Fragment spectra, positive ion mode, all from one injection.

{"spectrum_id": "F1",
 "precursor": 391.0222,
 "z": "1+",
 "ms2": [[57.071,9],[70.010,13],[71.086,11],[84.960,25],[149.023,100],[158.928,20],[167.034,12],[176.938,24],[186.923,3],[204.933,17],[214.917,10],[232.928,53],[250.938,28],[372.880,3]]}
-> Tentative composition C16H14Cl2N2NaO4+. (p = 0.51). Retention time: 0.7 min.
Peak assignments: m/z 176.938 C5HCl2NO2+• | m/z 149.023 C8H5O3+ | m/z 84.960 CH3Cl2+ | m/z 71.086 C5H11+ | m/z 57.071 C4H9+

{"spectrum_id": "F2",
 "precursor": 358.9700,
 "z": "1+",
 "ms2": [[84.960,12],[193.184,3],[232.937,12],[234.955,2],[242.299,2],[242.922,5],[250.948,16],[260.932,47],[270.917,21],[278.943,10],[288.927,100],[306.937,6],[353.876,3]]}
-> Reads as inorganic or metal-containing ion. (p = 0.80). Retention time: 0.9 min.

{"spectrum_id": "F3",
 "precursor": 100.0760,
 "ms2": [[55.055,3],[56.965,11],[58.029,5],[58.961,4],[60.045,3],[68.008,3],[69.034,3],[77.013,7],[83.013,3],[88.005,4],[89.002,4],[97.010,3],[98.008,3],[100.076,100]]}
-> Tentative composition C5H10NO+. This scan alone may not settle the call. Retention time: 0.4 min.

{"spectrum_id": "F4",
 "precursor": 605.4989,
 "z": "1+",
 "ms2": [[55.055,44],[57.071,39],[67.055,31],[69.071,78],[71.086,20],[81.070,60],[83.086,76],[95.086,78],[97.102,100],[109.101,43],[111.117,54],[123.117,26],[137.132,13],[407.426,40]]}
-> [M+H]+ of C34H68O8; a weak lead is CC(O)CCCCCCCCCCCCCCCCCCCCCCCC(O)CCOC1OC(CO)C(O)C(O)C1O or something close to it. Likely class: Fatty Acyls. (p = 0.61). Retention time: 8.1 min.
Candidates for C34H68O8 [M+H]+, with the chance of each: CC(O)CCCCCCCCCCCCCCCCCCCCCCCC(O)CCOC1OC(CO)C(O)C(O)C1O, p=0.61 | CC(CCCCCCCCCCCCCCCCCCCCCCCC(O)CCO)OC1OC(CO)C(O)C(O)C1O (in silico), p=0.03 | not listed, p=0.36
Peak assignments: m/z 407.426 C28H55O+ | m/z 137.132 C10H17+ | m/z 123.117 C9H15+ | m/z 111.117 C8H15+ | m/z 109.101 C8H13+ | m/z 97.102 C7H13+ | m/z 95.086 C7H11+ | m/z 83.086 C6H11+ | m/z 81.070 C6H9+ | m/z 71.086 C5H11+ | m/z 69.071 C5H9+ | m/z 67.055 C5H7+ | m/z 57.071 C4H9+ | m/z 55.055 C4H7+

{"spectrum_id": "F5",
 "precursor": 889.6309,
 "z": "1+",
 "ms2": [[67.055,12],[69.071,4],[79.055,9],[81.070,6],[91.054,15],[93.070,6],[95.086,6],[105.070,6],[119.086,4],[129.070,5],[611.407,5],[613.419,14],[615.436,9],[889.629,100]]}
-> Low-mass fragments fit 129.070 C10H9+, 119.086 C9H11+, 105.070 C8H9+, 95.086 C7H11+, 93.070 C7H9+, 91.054 C7H7+, 81.070 C6H9+, 79.055 C6H7+, 69.071 C5H9+, 67.055 C5H7+. Possible markers: 91.054 (benzyl or tropylium). Retention time: 11.9 min.

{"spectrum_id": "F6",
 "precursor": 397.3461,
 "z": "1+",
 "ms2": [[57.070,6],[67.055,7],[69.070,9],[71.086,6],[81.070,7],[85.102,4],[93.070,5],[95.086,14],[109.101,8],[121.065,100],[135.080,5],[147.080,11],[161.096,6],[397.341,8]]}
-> Likely formula C28H44O ([M+H]+, ion C28H45O+). (p = 0.75). Retention time: 10.0 min.
Candidates for C28H44O [M+H]+, with the chance of each: CC(C)C(C)CCC(C)C1CCC2C3CCC4=CC(=O)C=CC4(C)C3CCC12C (in silico), p=0.10 | CCC(CCC(C)C1CCC2C1CCC1C2CCC2=CC(=O)C=CC21C)C(C)C, p=0.06 | not listed, p=0.84
Peak assignments: m/z 161.096 C11H13O+ | m/z 147.080 C10H11O+ | m/z 135.080 C9H11O+ | m/z 121.065 C8H9O+ | m/z 109.101 C8H13+ | m/z 95.086 C7H11+ | m/z 93.070 C7H9+ | m/z 85.102 C6H13+ | m/z 81.070 C6H9+ | m/z 71.086 C5H11+ | m/z 69.070 C5H9+ | m/z 67.055 C5H7+ | m/z 57.070 C4H9+

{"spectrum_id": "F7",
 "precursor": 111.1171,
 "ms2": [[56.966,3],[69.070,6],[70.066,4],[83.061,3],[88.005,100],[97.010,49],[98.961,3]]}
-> The ion is C8H15+. This scan alone may not settle the call. Much of the strong signal is not assigned to this ion. Retention time: 8.0 min.

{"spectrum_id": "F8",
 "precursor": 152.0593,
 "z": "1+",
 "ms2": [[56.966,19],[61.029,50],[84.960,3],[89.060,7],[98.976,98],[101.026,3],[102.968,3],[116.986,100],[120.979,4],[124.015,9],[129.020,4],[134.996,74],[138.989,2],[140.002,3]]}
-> Low-mass fragments fit 89.060 C4H9O2+. Retention time: 0.8 min.

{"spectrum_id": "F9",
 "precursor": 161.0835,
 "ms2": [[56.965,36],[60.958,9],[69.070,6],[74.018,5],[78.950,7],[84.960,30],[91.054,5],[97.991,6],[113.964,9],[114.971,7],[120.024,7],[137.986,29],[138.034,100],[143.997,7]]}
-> Low-mass fragments fit 91.054 C7H7+, 69.070 C5H9+. Retention time: 4.1 min.

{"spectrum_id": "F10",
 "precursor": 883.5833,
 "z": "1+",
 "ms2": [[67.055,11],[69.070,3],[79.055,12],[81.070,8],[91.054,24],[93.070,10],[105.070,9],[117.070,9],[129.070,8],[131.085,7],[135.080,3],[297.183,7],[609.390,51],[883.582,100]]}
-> Low-mass fragments fit 131.085 C10H11+, 129.070 C10H9+, 117.070 C9H9+, 105.070 C8H9+, 93.070 C7H9+, 91.054 C7H7+, 81.070 C6H9+, 79.055 C6H7+, 69.070 C5H9+, 67.055 C5H7+. Possible markers: 91.054 (benzyl or tropylium). Retention time: 10.7 min.

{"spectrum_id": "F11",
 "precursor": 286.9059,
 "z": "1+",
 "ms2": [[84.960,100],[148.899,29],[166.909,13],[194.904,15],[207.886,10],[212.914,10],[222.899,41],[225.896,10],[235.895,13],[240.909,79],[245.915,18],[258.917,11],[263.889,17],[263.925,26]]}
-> Reads as inorganic or metal-containing ion. (p = 0.80). Retention time: 12.2 min.

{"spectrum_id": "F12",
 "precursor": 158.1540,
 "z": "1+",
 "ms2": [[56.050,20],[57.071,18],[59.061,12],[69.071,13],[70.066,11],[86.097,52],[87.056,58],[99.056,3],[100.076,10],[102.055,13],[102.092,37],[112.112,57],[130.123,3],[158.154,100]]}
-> Likely formula C9H19NO ([M+H]+, ion C9H20NO+). (p = 0.91). Retention time: 9.6 min.
Peak assignments: m/z 158.154 C9H20NO+ precursor | m/z 130.123 C7H16NO+ loss of C2H4 | m/z 112.112 C7H14N+ loss of C2H6O | m/z 102.092 C5H12NO+ loss of C4H8 | m/z 100.076 C5H10NO+ loss of C4H10 | m/z 86.097 C5H12N+ loss of C4H8O | m/z 70.066 C4H8N+ loss of C5H12O | m/z 69.071 C5H9+ loss of C4H11NO | m/z 57.071 C4H9+ | m/z 56.050 C3H6N+

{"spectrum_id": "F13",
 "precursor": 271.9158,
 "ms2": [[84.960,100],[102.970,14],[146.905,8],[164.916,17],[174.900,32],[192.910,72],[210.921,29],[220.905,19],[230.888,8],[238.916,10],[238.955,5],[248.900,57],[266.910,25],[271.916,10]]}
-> Reads as inorganic or metal-containing ion. (p = 0.80). Retention time: 12.5 min.

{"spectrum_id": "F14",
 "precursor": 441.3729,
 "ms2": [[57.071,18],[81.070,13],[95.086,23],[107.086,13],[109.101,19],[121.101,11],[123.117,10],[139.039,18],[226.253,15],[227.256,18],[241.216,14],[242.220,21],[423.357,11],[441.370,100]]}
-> Low-mass fragments fit 123.117 C9H15+, 121.101 C9H13+, 109.101 C8H13+, 107.086 C8H11+, 95.086 C7H11+, 81.070 C6H9+, 57.071 C4H9+. Retention time: 9.0 min.

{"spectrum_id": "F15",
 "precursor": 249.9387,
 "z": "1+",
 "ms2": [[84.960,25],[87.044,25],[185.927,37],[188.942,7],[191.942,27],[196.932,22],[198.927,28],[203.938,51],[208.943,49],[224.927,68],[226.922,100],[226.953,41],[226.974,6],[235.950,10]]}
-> Reads as inorganic or metal-containing ion. (p = 0.80). Retention time: 0.4 min.

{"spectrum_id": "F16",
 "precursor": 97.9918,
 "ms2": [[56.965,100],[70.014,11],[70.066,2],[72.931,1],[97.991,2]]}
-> Reads as inorganic or metal-containing ion. (p = 0.65). Retention time: 5.9 min.

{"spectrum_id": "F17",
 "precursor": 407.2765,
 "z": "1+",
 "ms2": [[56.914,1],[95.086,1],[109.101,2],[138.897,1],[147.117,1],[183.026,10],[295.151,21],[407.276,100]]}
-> Likely formula C22H40O5 ([M+Na]+, ion C22H40NaO5+). (p = 0.88). Retention time: 8.6 min.
Candidates for C22H40O5 [M+Na]+, with the chance of each: bis(2-ethylhexyl) oxolane-2,5-dicarboxylate, CCCCC(CC)COC(=O)C1CCC(C(=O)OCC(CC)CCCC)O1, p=0.18 | not listed, p=0.82
Peak assignments: m/z 407.276 C22H40NaO5+ precursor | m/z 295.151 C14H24NaO5+ | m/z 183.026 C6H8NaO5+ | m/z 147.117 C11H15+ | m/z 109.101 C8H13+ | m/z 95.086 C7H11+

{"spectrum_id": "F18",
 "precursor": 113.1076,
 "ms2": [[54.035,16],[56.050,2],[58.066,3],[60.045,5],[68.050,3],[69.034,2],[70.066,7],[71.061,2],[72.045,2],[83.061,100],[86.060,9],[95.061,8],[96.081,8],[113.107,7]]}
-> Likely formula C6H12N2 ([M+H]+, ion C6H13N2+). (p = 0.86). Retention time: 9.8 min.
Peak assignments: m/z 113.107 C6H13N2+ precursor | m/z 96.081 C6H10N+ loss of NH3 | m/z 83.061 C4H7N2+ loss of C2H6 | m/z 70.066 C4H8N+ loss of C2H5N | m/z 54.035 C3H4N+ loss of C3H9N

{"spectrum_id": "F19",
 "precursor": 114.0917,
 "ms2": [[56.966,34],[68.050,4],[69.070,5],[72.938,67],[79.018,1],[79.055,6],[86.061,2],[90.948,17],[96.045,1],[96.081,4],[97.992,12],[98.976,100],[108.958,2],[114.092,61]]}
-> Tentative composition C6H12NO+. This ion alone may not settle the call. Much of the strong signal is not assigned to this ion. Retention time: 1.2 min.

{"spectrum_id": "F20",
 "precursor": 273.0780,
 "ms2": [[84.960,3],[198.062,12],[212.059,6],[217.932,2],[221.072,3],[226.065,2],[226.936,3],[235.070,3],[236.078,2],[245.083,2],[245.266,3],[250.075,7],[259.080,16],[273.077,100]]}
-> Mass differences fit CO to 245.083. Retention time: 6.9 min.

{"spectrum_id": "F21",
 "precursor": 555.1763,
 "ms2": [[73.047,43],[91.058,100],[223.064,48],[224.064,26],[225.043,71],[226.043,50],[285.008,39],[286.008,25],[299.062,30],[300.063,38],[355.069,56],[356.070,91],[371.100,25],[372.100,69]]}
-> Unassigned. Retention time: 8.3 min.

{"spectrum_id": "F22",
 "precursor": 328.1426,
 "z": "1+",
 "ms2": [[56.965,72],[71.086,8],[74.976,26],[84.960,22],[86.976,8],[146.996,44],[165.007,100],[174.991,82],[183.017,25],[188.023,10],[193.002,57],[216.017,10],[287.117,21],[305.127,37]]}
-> Likely calcium adduct ion: CaC14H26NO5+. (p = 0.67). Retention time: 5.5 min.

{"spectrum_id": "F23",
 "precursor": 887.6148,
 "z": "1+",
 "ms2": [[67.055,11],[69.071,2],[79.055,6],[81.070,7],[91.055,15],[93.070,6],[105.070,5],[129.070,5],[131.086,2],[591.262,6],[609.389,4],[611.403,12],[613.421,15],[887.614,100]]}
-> Low-mass fragments fit 131.086 C10H11+, 129.070 C10H9+, 105.070 C8H9+, 93.070 C7H9+, 91.055 C7H7+, 81.070 C6H9+, 79.055 C6H7+, 69.071 C5H9+, 67.055 C5H7+. Possible markers: 91.055 (benzyl or tropylium). Retention time: 11.4 min.

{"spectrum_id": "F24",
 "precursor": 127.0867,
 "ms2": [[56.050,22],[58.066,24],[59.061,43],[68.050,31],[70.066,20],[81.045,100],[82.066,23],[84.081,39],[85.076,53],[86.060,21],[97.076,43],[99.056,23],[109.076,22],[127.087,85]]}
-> Likely formula C6H10N2O ([M+H]+, ion C6H11N2O+). (p = 0.84). Retention time: 10.8 min.
Peak assignments: m/z 127.087 C6H11N2O+ precursor | m/z 109.076 C6H9N2+ loss of H2O | m/z 99.056 C4H7N2O+ loss of C2H4 | m/z 97.076 C5H9N2+ loss of CH2O | m/z 86.060 C4H8NO+ loss of C2H3N | m/z 85.076 C4H9N2+ loss of C2H2O | m/z 84.081 C5H10N+ loss of HNCO | m/z 82.066 C5H8N+ loss of CH3NO | m/z 81.045 C4H5N2+ loss of C2H6O | m/z 70.066 C4H8N+ loss of C2H3NO | m/z 68.050 C4H6N+ loss of C2H5NO | m/z 59.061 C2H7N2+ loss of C4H4O | m/z 58.066 C3H8N+ loss of C3H3NO | m/z 56.050 C3H6N+ loss of C3H5NO

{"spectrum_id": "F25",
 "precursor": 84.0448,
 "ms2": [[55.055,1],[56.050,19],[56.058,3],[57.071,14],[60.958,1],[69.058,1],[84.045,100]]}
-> Likely formula C4H5NO ([M+H]+, ion C4H6NO+). (p = 0.88). Retention time: 3.5 min.
Peak assignments: m/z 84.045 C4H6NO+ precursor | m/z 56.050 C3H6N+ loss of CO

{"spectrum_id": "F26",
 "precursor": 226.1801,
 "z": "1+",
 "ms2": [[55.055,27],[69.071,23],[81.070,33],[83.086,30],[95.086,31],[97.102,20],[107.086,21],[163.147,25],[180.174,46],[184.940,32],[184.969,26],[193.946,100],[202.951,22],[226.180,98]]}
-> The ion is C13H24NO2+. (p = 0.98). Retention time: 4.5 min.
Peak assignments: m/z 226.180 C13H24NO2+ precursor | m/z 180.174 C12H22N+ loss of CH2O2 | m/z 107.086 C8H11+ | m/z 97.102 C7H13+ | m/z 95.086 C7H11+ | m/z 83.086 C6H11+ | m/z 81.070 C6H9+ | m/z 69.071 C5H9+ | m/z 55.055 C4H7+

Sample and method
Instrument: Q Exactive Plus
Method: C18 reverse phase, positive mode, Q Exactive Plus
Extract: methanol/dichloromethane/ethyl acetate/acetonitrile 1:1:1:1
Setting: city: Ladera Ranch
Material: backyard soil
State: CA
Project: Universtiy of Oklahoma USA soils 2019
Keywords: soil, citizen science
